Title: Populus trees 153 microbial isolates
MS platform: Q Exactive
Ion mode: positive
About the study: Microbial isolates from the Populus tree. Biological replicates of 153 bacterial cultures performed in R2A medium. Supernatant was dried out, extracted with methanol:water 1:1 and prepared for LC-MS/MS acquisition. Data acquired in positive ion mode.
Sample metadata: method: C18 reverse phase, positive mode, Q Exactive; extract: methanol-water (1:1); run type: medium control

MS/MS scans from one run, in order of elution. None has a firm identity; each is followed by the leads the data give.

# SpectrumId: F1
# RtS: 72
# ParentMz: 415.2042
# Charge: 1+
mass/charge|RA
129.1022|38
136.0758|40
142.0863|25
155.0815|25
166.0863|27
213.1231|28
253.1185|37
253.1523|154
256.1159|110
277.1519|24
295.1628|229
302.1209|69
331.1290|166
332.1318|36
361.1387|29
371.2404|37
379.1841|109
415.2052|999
C17H32N2NaO8+; most likely C17H32N2O8 as [M+Na]+. No structure assigned. Likely class: Carboxylic acids and derivatives. Confidence 0.90.

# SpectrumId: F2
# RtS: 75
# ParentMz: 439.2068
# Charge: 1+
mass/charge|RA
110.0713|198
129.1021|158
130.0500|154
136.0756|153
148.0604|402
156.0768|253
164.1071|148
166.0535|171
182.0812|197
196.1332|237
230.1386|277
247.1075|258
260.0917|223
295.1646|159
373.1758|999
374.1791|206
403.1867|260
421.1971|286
Tentative composition C21H31N2O8+. Another ion of the same compound would help confirm this. Confidence 0.63.

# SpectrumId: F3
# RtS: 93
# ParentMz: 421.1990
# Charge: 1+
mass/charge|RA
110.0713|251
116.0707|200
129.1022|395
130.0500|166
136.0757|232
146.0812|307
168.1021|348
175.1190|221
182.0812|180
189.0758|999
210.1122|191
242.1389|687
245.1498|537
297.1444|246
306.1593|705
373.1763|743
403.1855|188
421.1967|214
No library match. Formula: undetermined. Fragments with one fitting formula: 146.0812 C6H12NO3+, 136.0757 C8H10NO+, 130.0500 C5H8NO3+, 116.0707 C5H10NO2+, 110.0713 C5H8N3+. Possible markers: 136.0757 (tyrosine immonium), 110.0713 (histidine immonium).

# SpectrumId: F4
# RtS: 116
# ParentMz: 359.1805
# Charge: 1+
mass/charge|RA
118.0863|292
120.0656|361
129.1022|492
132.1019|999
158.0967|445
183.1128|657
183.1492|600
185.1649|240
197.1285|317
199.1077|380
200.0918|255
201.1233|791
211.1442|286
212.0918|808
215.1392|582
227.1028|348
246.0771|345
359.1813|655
C16H27N2O7+; most likely C16H26N2O7 as [M+H]+. No structure assigned. A better scan would help confirm this. Confidence 0.81.

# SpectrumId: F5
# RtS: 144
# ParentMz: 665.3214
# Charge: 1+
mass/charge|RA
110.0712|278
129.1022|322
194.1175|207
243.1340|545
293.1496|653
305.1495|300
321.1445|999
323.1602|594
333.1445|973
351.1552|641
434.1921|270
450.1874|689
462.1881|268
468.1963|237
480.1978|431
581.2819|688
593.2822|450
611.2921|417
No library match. Formula candidates: C32H49N4O9S+ (95% of fragment height). Fragments with one fitting formula: 110.0712 C5H8N3+. Possible markers: 110.0712 (histidine immonium).

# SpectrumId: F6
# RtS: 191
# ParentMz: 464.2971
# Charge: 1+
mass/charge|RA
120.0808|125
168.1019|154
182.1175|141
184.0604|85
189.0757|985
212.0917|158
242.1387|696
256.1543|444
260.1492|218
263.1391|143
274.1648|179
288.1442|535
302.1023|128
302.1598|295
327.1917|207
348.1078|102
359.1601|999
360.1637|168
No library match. Formula: undetermined.

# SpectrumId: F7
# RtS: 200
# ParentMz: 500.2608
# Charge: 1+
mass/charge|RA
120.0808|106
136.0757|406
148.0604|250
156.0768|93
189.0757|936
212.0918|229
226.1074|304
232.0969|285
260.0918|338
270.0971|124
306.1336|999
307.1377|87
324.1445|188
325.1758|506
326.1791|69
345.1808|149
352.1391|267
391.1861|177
Tentative composition C23H38N3O9+. Another ion of the same compound would help confirm this. Confidence 0.82.

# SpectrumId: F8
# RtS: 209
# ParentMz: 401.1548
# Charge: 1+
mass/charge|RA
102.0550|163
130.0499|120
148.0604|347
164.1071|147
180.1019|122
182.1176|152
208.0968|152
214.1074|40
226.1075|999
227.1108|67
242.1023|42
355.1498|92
C17H25N2O9+; most likely C17H24N2O9 as [M+H]+. No structure assigned. Confidence 0.87.

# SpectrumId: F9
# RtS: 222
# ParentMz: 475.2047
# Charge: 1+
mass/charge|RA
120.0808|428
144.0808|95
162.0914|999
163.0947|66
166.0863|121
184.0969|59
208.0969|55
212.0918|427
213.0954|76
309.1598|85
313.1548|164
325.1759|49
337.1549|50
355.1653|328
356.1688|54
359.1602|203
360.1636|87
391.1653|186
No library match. Formula: undetermined. Fragments with one fitting formula: 144.0808 C10H10N+.

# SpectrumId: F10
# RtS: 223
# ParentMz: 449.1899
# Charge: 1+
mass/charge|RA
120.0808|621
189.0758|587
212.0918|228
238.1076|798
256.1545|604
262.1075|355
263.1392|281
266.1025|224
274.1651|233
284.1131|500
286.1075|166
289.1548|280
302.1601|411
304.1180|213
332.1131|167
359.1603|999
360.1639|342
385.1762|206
C22H29N2O8+; most likely C22H28N2O8 as [M+H]+. No structure assigned. A better scan would help confirm this. Confidence 0.75.

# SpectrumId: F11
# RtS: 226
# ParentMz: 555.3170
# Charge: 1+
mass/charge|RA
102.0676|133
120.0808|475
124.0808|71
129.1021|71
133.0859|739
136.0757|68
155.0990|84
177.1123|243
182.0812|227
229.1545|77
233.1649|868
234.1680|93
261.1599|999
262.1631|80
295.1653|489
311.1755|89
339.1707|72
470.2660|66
Tentative composition C30H43N4O6+. Confidence 0.56.

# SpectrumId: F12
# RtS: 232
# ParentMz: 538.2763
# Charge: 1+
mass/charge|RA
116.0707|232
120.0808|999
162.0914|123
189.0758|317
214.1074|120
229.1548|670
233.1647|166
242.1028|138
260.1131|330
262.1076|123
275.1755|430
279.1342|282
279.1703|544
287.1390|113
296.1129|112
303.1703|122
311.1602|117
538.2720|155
C26H40N3O9+; most likely C26H39N3O9 as [M+H]+. No structure assigned. Confidence 0.82.

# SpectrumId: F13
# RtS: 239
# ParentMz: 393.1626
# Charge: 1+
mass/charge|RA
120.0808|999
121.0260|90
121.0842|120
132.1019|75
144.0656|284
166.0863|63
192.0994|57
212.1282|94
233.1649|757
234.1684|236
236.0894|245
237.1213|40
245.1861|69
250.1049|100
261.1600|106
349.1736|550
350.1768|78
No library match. Formula: undetermined. Precursor loses CO2 to 349.1736. Fragments with one fitting formula: 144.0656 C6H10NO3+, 132.1019 C6H14NO2+.

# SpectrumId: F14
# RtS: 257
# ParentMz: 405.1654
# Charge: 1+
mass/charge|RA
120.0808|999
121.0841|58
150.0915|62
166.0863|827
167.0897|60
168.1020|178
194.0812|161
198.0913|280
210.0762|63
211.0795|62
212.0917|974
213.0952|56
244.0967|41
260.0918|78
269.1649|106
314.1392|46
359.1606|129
C20H25N2O7+; most likely C20H24N2O7 as [M+H]+. No structure assigned. Likely class: Carboxylic acids and derivatives. Confidence 0.87.

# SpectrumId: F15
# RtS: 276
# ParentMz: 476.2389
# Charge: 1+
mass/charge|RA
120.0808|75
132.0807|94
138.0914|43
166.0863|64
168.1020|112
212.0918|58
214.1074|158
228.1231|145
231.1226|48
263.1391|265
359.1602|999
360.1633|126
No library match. Formula candidates: C24H34N3O7+ (88% of fragment height). Fragments with one fitting formula: 132.0807 C9H10N+.

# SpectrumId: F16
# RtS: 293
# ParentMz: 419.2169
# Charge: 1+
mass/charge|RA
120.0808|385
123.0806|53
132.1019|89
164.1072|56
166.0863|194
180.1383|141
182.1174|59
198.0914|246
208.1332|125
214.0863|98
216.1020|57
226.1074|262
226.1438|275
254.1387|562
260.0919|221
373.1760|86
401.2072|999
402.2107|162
C22H31N2O6+; most likely C22H30N2O6 as [M+H]+. No structure assigned. Confidence 0.86.
